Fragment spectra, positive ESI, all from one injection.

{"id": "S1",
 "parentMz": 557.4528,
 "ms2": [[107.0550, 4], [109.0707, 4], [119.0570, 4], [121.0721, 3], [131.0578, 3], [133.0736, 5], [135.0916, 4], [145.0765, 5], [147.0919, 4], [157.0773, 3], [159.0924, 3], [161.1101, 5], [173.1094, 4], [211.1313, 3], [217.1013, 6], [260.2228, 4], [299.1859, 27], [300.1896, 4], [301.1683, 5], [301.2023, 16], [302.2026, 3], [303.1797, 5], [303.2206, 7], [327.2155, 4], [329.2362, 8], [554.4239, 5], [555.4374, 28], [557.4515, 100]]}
Small ions: 145.0765 C9H9N2+, 135.0916 C8H11N2+. Retention 591 s.

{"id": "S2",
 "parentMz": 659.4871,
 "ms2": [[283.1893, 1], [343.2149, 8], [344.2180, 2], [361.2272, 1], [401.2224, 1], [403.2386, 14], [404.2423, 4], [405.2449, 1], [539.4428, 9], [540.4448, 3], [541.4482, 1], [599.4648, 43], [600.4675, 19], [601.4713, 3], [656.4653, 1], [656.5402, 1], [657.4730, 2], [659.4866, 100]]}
Ion formula probably C38H68NaO7+. Retention 594 s.
Fragment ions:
  659.4866 C38H68NaO7+ precursor
  599.4648 C36H64NaO5+ loss of C2H4O2
  539.4428 C34H60NaO3+ loss of C4H8O4

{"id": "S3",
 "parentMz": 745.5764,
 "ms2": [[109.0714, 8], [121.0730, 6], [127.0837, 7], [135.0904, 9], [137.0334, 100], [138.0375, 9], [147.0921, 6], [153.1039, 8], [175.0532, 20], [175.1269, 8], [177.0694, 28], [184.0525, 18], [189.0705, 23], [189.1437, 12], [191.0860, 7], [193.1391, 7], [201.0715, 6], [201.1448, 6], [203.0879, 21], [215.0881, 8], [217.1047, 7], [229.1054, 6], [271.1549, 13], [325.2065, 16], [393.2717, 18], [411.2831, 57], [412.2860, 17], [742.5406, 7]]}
No annotation. Retention 594 s.

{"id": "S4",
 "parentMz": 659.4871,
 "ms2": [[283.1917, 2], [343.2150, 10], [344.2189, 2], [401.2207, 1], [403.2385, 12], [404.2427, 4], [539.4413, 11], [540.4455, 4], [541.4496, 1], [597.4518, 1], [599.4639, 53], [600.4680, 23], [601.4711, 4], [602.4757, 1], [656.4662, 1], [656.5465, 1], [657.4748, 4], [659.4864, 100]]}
Ion formula probably C38H68NaO7+. Retention 595 s.

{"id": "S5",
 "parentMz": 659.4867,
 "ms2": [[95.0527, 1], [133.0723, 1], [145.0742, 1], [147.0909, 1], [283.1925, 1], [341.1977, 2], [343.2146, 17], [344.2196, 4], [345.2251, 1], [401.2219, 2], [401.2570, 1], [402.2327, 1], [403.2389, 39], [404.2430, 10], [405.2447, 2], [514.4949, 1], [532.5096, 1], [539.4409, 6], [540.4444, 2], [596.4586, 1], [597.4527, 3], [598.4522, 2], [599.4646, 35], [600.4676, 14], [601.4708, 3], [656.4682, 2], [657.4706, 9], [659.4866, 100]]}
Ion formula probably C38H68NaO7+. Retention 596 s.

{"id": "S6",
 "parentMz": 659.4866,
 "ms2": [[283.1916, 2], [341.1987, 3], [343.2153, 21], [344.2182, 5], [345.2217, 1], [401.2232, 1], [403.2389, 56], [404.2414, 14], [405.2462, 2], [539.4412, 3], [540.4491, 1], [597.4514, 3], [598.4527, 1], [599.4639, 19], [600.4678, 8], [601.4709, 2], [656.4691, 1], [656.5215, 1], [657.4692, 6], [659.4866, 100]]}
Ion formula probably C38H68NaO7+. Retention 598 s.

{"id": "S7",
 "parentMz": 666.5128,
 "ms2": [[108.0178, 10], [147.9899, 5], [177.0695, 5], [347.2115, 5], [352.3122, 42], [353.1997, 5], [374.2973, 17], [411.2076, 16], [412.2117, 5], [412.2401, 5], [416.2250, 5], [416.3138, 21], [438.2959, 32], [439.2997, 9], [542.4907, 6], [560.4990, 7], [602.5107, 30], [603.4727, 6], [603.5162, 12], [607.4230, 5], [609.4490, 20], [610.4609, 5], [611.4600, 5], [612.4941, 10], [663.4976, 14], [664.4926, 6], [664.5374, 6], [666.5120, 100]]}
Unassigned. Retention 604 s.

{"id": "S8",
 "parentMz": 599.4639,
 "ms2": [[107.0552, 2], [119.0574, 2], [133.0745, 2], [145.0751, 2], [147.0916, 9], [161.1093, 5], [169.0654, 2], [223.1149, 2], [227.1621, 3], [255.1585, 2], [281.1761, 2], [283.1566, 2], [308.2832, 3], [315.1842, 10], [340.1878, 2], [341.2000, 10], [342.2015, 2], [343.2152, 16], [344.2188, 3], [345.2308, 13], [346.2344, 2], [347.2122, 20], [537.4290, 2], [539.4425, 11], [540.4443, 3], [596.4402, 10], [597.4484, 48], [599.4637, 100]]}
Precursor loses C2H4O2 to 539.4425. Retention 610 s.

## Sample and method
Species: Sarcophyton glaucum
Acquired on: maXis
Study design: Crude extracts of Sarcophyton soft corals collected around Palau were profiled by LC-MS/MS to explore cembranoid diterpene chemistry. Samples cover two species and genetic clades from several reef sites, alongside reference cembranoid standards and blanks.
Material: soft coral crude extract
Setting: Short Drop-Off
Method: C18 reverse phase, ESI positive, maXis
Extract: dichloromethane-methanol (1:1)
Strain: S. glaucum clade F
Latitude and longitude as deposited: 7.27 N, 134.53 E
Title: Sarcophyton coral samples from Palau
